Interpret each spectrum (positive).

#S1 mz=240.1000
strong (>30%): 148.062 [C6H6N5+ loss of C4H9Cl] 204.125 [C10H14N5+ loss of HCl]
medium (5-30%): 136.062 [C5H6N5+] 240.102 [C10H15ClN5+ (precursor)]
Assignment: Tentative composition C10H15ClN5+. RT = 4.5 min

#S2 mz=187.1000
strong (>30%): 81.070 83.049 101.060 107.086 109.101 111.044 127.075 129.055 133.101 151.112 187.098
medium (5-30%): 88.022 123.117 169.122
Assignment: By mass alone: 133.101 C10H13+, 123.117 C9H15+, 109.101 C8H13+, 107.086 C8H11+, 81.070 C6H9+. Formula: undetermined. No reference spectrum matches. RT = 4.5 min

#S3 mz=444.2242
strong (>30%): 86.097 [C5H12N+] 95.060 [C5H7N2+] 112.087 [C5H10N3+] 180.077 [C8H10N3O2+] 444.227 [C22H30N5O5+ (precursor)]
medium (5-30%): 84.081 [C5H10N+] 105.070 [C8H9+] 122.097 [C8H12N+] 138.066 [C6H8N3O+] 188.107 [C12H14NO+] 265.155 [C14H21N2O3+] 363.147 391.139 409.152
Assignment: Likely formula C22H29N5O5 ([M+H]+, ion C22H30N5O5+). RT = 4.5 min

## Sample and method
Source given for the study: environmental samples
Mass spectrometer: Q Exactive
This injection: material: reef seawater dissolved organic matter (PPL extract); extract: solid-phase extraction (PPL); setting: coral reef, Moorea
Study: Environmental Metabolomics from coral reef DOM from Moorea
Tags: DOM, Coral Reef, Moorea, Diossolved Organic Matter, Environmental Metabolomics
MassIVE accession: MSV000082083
